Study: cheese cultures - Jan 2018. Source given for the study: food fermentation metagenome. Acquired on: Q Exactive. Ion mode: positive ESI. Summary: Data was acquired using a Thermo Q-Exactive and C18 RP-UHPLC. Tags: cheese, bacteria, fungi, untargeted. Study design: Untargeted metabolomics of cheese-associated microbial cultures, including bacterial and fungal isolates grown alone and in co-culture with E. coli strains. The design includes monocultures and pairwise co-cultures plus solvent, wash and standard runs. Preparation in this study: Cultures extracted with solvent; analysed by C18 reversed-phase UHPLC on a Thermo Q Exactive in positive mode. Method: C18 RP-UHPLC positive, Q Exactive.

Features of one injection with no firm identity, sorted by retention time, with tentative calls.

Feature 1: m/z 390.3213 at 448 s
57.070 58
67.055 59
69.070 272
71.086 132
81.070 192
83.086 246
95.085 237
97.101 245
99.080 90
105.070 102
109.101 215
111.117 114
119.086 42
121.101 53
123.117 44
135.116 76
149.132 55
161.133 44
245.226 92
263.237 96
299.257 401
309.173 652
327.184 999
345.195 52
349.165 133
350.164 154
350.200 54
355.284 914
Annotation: C21H44NO5+; most likely C21H40O5 as [M+NH4]+. No structure assigned. (p = 0.97).
Peak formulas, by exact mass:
57.070 C4H9+
67.055 C5H7+
69.070 C5H9+
71.086 C5H11+
81.070 C6H9+
83.086 C6H11+
95.085 C7H11+
97.101 C7H13+
99.080 C6H11O+
105.070 C8H9+
109.101 C8H13+
111.117 C8H15+
119.086 C9H11+
121.101 C9H13+
123.117 C9H15+
135.116 C10H15+
149.132 C11H17+
161.133 C12H17+
245.226 C18H29+
263.237 C18H31O+
299.257 C18H35O3+
355.284 C21H39O4+

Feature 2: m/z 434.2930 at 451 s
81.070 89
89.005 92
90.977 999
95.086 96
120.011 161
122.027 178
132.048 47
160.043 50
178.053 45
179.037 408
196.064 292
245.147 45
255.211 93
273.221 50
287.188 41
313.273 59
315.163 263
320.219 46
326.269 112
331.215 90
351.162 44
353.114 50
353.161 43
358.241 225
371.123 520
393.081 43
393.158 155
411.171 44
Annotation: C22H44NO5S+; most likely C22H43NO5S as [M+H]+. No structure assigned. Much of the strong signal is not assigned to this ion.

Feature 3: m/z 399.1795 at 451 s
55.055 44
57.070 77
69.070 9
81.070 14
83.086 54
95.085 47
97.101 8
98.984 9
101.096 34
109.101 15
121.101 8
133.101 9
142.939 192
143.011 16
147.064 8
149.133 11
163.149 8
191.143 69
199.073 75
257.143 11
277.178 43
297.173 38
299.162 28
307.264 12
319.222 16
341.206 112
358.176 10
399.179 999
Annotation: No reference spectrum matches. No confident formula. Small ions: 149.133 C11H17+, 109.101 C8H13+, 101.096 C6H13O+, 95.085 C7H11+, 83.086 C6H11+, 81.070 C6H9+, 57.070 C4H9+, 55.055 C4H7+.

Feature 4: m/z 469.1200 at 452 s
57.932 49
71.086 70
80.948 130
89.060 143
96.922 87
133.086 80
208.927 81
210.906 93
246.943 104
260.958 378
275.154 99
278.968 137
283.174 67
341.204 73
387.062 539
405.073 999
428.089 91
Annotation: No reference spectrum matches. No confident formula. Small ions: 133.086 C6H13O3+, 89.060 C4H9O2+, 71.086 C5H11+.

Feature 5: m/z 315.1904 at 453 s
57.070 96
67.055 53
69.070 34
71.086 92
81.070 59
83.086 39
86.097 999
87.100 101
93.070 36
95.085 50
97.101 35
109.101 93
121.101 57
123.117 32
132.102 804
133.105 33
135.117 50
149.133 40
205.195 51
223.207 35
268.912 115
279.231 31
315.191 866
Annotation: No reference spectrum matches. Formula candidates: C15H27N2O5+, score 0.13. Small ions: 132.102 C6H14NO2+, 121.101 C9H13+, 109.101 C8H13+, 95.085 C7H11+, 86.097 C5H12N+, 81.070 C6H9+, 71.086 C5H11+, 67.055 C5H7+, 57.070 C4H9+. Often a marker: 86.097 (leucine or isoleucine immonium); isomers are possible.

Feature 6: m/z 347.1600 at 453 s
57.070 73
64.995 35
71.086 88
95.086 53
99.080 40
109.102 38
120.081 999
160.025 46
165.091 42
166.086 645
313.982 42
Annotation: Best ion formula, uncertain: C18H23N2O5+. (p = 0.71).
Peak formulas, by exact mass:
57.070 C4H9+
71.086 C5H11+
95.086 C7H11+
120.081 C8H10N+
160.025 C5H6NO5+
165.091 C10H13O2+
166.086 C9H12NO2+

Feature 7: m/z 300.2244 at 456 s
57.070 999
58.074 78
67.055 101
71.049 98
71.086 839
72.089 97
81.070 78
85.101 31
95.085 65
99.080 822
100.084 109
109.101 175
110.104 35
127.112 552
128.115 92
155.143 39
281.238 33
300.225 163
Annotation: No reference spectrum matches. No confident formula. Small ions: 99.080 C6H11O+, 95.085 C7H11+, 81.070 C6H9+, 71.086 C5H11+, 71.049 C4H7O+, 67.055 C5H7+, 57.070 C4H9+.

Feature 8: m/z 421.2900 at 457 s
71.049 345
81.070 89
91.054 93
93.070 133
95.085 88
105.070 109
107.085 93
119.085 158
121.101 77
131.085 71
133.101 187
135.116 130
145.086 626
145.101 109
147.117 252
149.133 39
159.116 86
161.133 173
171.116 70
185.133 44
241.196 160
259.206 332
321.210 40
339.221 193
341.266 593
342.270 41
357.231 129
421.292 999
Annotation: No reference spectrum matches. No confident formula. Small ions: 171.116 C13H15+, 161.133 C12H17+, 159.116 C12H15+, 149.133 C11H17+, 147.117 C11H15+, 145.101 C11H13+, 145.086 C7H13O3+, 135.116 C10H15+, 133.101 C10H13+, 131.085 C10H11+, 121.101 C9H13+, 119.085 C9H11+, 107.085 C8H11+, 105.070 C8H9+, 95.085 C7H11+, 93.070 C7H9+, 91.054 C7H7+, 81.070 C6H9+, 71.049 C4H7O+.

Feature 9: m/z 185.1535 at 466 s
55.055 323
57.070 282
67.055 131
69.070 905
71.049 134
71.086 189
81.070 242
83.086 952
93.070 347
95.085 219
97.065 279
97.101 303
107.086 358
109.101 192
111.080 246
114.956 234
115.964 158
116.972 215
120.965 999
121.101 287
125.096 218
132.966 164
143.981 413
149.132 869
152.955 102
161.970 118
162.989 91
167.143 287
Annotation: Ion formula C11H21O2+; adduct and structure open. (p = 1.00).
Peak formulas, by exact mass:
55.055 C4H7+
57.070 C4H9+
67.055 C5H7+
69.070 C5H9+
71.049 C4H7O+
71.086 C5H11+
81.070 C6H9+
83.086 C6H11+
93.070 C7H9+
95.085 C7H11+
97.065 C6H9O+
97.101 C7H13+
107.086 C8H11+
109.101 C8H13+
111.080 C7H11O+
121.101 C9H13+
125.096 C8H13O+
149.132 C11H17+
167.143 C11H19O+

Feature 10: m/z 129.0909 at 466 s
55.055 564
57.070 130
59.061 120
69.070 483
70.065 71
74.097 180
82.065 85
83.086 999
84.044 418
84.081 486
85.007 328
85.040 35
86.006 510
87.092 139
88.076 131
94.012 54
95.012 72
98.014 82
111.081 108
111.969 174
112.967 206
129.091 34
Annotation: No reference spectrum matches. No confident formula. Mass differences fit H2O to 111.081, CH2O2 to 83.086, C2H4O2 to 69.070. Small ions: 111.081 C7H11O+, 88.076 C4H10NO+, 87.092 C4H11N2+, 84.081 C5H10N+, 84.044 C4H6NO+, 83.086 C6H11+, 82.065 C5H8N+, 70.065 C4H8N+, 69.070 C5H9+, 59.061 C2H7N2+, 57.070 C4H9+, 55.055 C4H7+. Often a marker: 84.081 (lysine or pipecolate immonium), 84.044 (glutamate or glutamine fragment); isomers are possible.

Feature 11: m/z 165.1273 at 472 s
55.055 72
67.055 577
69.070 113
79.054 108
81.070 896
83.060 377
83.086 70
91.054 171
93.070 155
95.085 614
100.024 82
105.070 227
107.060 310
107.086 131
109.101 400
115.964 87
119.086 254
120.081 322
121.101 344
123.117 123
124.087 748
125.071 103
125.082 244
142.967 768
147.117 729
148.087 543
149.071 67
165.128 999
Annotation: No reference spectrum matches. No confident formula. Mass differences fit H2O to 147.117, C2H2O to 123.117, C2H6O to 119.086. Small ions: 147.117 C11H15+, 124.087 C6H10N3+, 123.117 C9H15+, 121.101 C9H13+, 120.081 C8H10N+, 119.086 C9H11+, 109.101 C8H13+, 107.086 C8H11+, 107.060 C6H7N2+, 105.070 C8H9+, 95.085 C7H11+, 93.070 C7H9+, 91.054 C7H7+, 83.086 C6H11+, 81.070 C6H9+, 79.054 C6H7+, 69.070 C5H9+, 67.055 C5H7+, 55.055 C4H7+. Often a marker: 120.081 (phenylalanine immonium), 91.054 (benzyl or tropylium); isomers are possible.

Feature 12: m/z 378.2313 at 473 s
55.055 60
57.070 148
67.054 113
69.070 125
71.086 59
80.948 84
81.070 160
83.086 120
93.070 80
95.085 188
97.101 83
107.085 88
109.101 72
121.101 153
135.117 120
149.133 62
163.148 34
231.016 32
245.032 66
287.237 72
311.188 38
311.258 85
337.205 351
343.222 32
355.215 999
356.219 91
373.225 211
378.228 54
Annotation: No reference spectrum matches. No confident formula. Small ions: 149.133 C11H17+, 135.117 C10H15+, 121.101 C9H13+, 109.101 C8H13+, 107.085 C8H11+, 97.101 C7H13+, 95.085 C7H11+, 93.070 C7H9+, 83.086 C6H11+, 81.070 C6H9+, 71.086 C5H11+, 69.070 C5H9+, 67.054 C5H7+, 57.070 C4H9+, 55.055 C4H7+.

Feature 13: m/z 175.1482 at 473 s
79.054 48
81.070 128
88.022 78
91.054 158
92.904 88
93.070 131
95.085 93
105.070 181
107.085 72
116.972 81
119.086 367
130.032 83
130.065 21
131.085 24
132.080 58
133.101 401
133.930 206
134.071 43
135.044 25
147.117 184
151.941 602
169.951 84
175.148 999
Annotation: Ion formula C13H19+; adduct and structure open. (p = 1.00).
Peak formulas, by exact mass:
79.054 C6H7+
81.070 C6H9+
91.054 C7H7+
93.070 C7H9+
95.085 C7H11+
105.070 C8H9+
107.085 C8H11+
119.086 C9H11+
133.101 C10H13+
147.117 C11H15+
175.148 C13H19+ precursor

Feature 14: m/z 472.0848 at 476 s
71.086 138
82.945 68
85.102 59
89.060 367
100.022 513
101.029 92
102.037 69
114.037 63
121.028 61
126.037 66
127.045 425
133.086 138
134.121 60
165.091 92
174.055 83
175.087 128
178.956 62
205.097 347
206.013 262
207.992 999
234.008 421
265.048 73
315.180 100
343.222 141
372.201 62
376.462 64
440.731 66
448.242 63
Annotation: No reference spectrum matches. No confident formula. Small ions: 165.091 C10H13O2+, 133.086 C6H13O3+, 89.060 C4H9O2+, 85.102 C6H13+, 71.086 C5H11+. Often a marker: 89.060 (polyethylene glycol unit); isomers are possible.

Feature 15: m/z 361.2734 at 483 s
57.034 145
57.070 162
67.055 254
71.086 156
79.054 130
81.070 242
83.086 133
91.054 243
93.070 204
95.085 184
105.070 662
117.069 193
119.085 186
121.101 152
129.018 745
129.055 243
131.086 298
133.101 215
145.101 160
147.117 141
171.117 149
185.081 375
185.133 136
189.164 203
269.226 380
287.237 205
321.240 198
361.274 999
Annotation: Ion formula C23H37O3+; adduct and structure open. (p = 1.00).
Peak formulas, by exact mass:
57.034 C3H5O+
57.070 C4H9+
67.055 C5H7+
71.086 C5H11+
79.054 C6H7+
81.070 C6H9+
83.086 C6H11+
91.054 C7H7+
93.070 C7H9+
95.085 C7H11+
105.070 C8H9+
117.069 C9H9+
119.085 C9H11+
121.101 C9H13+
129.055 C6H9O3+
131.086 C10H11+
133.101 C10H13+
145.101 C11H13+
147.117 C11H15+
171.117 C13H15+
185.133 C14H17+
189.164 C14H21+
269.226 C20H29+
287.237 C20H31O+
361.274 C23H37O3+ precursor

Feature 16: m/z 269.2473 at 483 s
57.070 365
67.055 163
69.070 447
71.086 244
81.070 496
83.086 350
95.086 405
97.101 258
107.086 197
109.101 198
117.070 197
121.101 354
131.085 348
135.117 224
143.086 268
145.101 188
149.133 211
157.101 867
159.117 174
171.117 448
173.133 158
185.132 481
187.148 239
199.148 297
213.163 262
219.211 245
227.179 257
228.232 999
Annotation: Ion formula C17H33O2+; adduct and structure open.

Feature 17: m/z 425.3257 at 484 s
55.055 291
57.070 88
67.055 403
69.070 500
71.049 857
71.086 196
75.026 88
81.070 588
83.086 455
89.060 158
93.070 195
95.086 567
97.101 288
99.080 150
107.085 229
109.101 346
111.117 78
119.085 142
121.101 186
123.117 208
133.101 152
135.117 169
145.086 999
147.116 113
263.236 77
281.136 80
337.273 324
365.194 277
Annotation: Best ion formula, uncertain: C25H45O5+.
Peak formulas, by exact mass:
55.055 C4H7+
57.070 C4H9+
67.055 C5H7+
69.070 C5H9+
71.049 C4H7O+
71.086 C5H11+
81.070 C6H9+
83.086 C6H11+
93.070 C7H9+
95.086 C7H11+
97.101 C7H13+
99.080 C6H11O+
107.085 C8H11+
109.101 C8H13+
111.117 C8H15+
119.085 C9H11+
121.101 C9H13+
123.117 C9H15+
133.101 C10H13+
135.117 C10H15+
145.086 C7H13O3+
147.116 C11H15+
263.236 C18H31O+
337.273 C21H37O3+

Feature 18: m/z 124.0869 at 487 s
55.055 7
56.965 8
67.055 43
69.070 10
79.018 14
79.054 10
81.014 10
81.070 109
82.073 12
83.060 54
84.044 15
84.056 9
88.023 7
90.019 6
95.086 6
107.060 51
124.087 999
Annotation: Ion formula C6H10N3+; adduct and structure open.

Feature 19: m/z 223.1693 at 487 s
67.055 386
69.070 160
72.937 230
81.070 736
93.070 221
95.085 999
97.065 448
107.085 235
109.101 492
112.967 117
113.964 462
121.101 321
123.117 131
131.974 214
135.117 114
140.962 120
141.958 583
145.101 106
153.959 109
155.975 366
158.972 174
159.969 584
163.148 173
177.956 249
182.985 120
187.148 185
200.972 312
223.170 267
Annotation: C14H23O2+; most likely C14H22O2 as [M+H]+. No structure assigned. (p = 0.76).
Peak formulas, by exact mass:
67.055 C5H7+
69.070 C5H9+
81.070 C6H9+
93.070 C7H9+
95.085 C7H11+
97.065 C6H9O+
107.085 C8H11+
109.101 C8H13+
121.101 C9H13+
123.117 C9H15+
135.117 C10H15+
145.101 C11H13+
163.148 C12H19+
187.148 C14H19+
223.170 C14H23O2+ precursor
